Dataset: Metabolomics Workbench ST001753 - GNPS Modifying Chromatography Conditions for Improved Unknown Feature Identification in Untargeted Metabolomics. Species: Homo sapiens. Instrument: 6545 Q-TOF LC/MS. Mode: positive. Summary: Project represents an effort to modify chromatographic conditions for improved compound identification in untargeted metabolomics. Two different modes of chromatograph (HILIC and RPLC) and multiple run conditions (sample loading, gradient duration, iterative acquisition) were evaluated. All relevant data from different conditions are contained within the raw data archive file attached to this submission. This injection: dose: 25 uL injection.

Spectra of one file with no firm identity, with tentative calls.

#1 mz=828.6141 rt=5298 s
[184.073, 715] [C5H15NO4P+] | [810.599, 999] [C46H85NO8P+ (H2O lost)] | [811.601, 140] | [828.607, 57] [precursor]
Ion C46H87NO9P+, likely [M+H]+ of C46H86NO9P; structure open.

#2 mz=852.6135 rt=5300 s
[184.073, 884] [C5H15NO4P+] | [438.346, 44] | [834.599, 999] [C48H85NO8P+ (H2O lost)] | [835.602, 193] | [852.607, 182] [precursor]
Probably PC 40:5;O, C48H86NO9P, as [M+H]+.

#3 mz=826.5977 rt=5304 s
[184.073, 925] [C5H15NO4P+] | [808.585, 999] [C46H83NO8P+ (H2O lost)] | [809.586, 169] | [826.594, 152] [precursor]
Ion C46H85NO9P+, likely [M+H]+ of C46H84NO9P; structure open. Likely class: Glycerophospholipids.

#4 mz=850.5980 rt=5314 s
[86.097, 70] [C5H12N+] | [87.099, 22] | [184.073, 497] [C5H15NO4P+] | [547.466, 24] | [667.521, 60] | [791.511, 233] | [832.583, 465] [C48H83NO8P+ (H2O lost)] | [833.584, 109] | [850.587, 999] [precursor]
Tentatively the lipid PC 40:6;O (C48H84NO9P, [M+H]+).

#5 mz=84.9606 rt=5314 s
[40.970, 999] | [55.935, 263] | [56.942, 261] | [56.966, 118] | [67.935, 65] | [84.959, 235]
Reads as inorganic or metal-containing ion.

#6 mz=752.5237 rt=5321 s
[86.096, 44] [C5H12N+] | [146.981, 76] [C2H5NaO4P+] | [184.072, 17] | [547.472, 22] | [569.453, 111] | [570.457, 13] | [693.446, 200] [C37H67NaO8P+ (C3H9N lost)] | [694.450, 34] | [752.520, 999] [precursor]
Ion C40H76NNaO8P+, likely [M+Na]+ of C40H76NO8P; structure open. Likely class: Glycerophospholipids.

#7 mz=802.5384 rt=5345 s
[86.096, 48] [C5H12N+] | [109.101, 8] [C8H13+] | [146.982, 29] [C2H5NaO4P+] | [184.074, 88] | [489.234, 8] | [518.254, 19] | [619.470, 158] | [620.472, 19] | [743.460, 192] [C41H69NaO8P+ (C3H9N lost)] | [744.465, 36]
[784.589, 11] | [802.534, 999] [precursor]
Ion C44H78NNaO8P+, likely [M+Na]+ of C44H78NO8P; structure open. This scan alone may not settle the call.

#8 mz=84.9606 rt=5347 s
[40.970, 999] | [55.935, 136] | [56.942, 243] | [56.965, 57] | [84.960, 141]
Reads as inorganic or metal-containing ion.

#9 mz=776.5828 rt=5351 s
[184.073, 999] [C5H15NO4P+] | [776.579, 664] [precursor]
Probably PC 34:1;O, C42H82NO9P, as [M+H]+.

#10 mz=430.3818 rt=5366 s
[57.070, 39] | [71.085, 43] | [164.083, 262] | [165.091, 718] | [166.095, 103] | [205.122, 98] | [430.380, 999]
Best ion formula, uncertain: C29H49O2+. What was isolated is the M+1 isotope of that ion.

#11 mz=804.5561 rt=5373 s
[86.096, 41] [C5H12N+] | [146.982, 70] [C2H5NaO4P+] | [184.072, 16] | [599.503, 14] | [621.484, 110] | [622.486, 9] | [745.476, 177] [C41H71NaO8P+ (C3H9N lost)] | [746.482, 23] | [804.551, 999] [precursor]
Ion C44H80NNaO8P+, likely [M+Na]+ of C44H80NO8P; structure open. Likely class: Glycerophospholipids.

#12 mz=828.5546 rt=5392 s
[57.071, 13] [C4H9+] | [86.097, 43] [C5H12N+] | [146.981, 35] [C2H5NaO4P+] | [184.073, 15] | [623.505, 21] | [645.483, 136] | [646.487, 23] | [769.477, 228] [C43H71NaO8P+ (C3H9N lost)] | [770.482, 49] | [828.550, 999] [precursor]
Ion C46H80NNaO8P+, likely [M+Na]+ of C46H80NO8P; structure open. Likely class: Glycerophospholipids.

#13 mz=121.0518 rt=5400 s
[52.019, 43] [C3H2N+ (C2H3N3 lost)] | [67.030, 252] [C3H3N2+ (C2H2N2 lost)] | [94.040, 883] [C4H4N3+ (HCN lost)] | [121.051, 999] [precursor]
Likely Purine, c1ncc2nc[nH]c2n1 (C5H4N4, [M+H]+).
Chance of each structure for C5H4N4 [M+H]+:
0.86 Purine, c1ncc2nc[nH]c2n1
0.14 not listed

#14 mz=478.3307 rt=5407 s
[57.070, 53] [C4H9+] | [71.073, 27] | [81.069, 33] [C6H9+] | [86.097, 304] [C5H12N+] | [239.234, 35] | [340.039, 13] | [419.253, 61] [C21H40O6P+ (C3H9N lost)] | [478.329, 999] [precursor]
Probably LPC 16:0, C24H50NO7P, as [M+H-H2O]+.

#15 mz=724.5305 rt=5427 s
[44.050, 121] [C2H6N+] | [203.179, 60] [C15H23+] | [269.226, 41] [C20H29+] | [361.274, 999] [C23H37O3+] | [362.277, 82] | [364.261, 380] | [583.509, 115] [C39H67O3+ (C2H8NO4P lost)] | [724.527, 70] [precursor]
Tentatively the lipid PE O-36:5 (C41H74NO7P, [M+H]+).

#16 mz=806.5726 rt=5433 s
[57.069, 7] [C4H9+] | [72.074, 8] | [86.097, 69] [C5H12N+] | [146.982, 56] [C2H5NaO4P+] | [184.071, 52] | [502.328, 6] | [601.524, 18] [C39H69O4+] | [623.502, 119] | [624.504, 7] | [747.493, 147] [C41H73NaO8P+ (C3H9N lost)]
[748.495, 30] | [806.567, 999] [precursor]
Probably PC 36:3, C44H82NO8P, as [M+Na]+.

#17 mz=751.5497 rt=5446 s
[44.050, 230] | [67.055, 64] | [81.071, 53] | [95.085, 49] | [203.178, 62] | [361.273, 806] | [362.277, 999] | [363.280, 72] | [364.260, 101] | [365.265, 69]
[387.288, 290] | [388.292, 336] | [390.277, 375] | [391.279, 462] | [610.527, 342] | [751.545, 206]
Composition C43H77NO7P+; not identified further. Likely class: Glycerophospholipids. What was isolated is the M+1 isotope of that ion.

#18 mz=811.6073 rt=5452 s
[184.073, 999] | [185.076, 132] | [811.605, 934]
Probably PC 38:4, C46H84NO8P, as [M+H]+. What was isolated is the M+1 isotope of that ion.

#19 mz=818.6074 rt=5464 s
[184.073, 999] [C5H15NO4P+] | [818.605, 662] [precursor]
Ion C48H85NO7P+, likely [M+H]+ of C48H84NO7P; structure open. Likely class: Glycerophospholipids.

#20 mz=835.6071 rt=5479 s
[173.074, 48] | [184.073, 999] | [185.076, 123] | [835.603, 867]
Probably PC 40:6, C48H84NO8P, as [M+H]+. What was isolated is the M+1 isotope of that ion.

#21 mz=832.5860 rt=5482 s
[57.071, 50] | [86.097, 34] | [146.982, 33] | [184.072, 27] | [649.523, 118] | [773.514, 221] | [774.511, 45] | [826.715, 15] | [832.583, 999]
Fragments with one fitting formula: 86.097 C5H12N+, 57.071 C4H9+. No confident formula. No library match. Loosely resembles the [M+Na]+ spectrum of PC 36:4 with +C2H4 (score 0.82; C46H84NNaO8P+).

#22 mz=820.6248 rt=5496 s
[184.073, 999] [C5H15NO4P+] | [820.619, 706] [precursor]
Ion C48H87NO7P+, likely [M+H]+ of C48H86NO7P; structure open. Likely class: Glycerophospholipids.
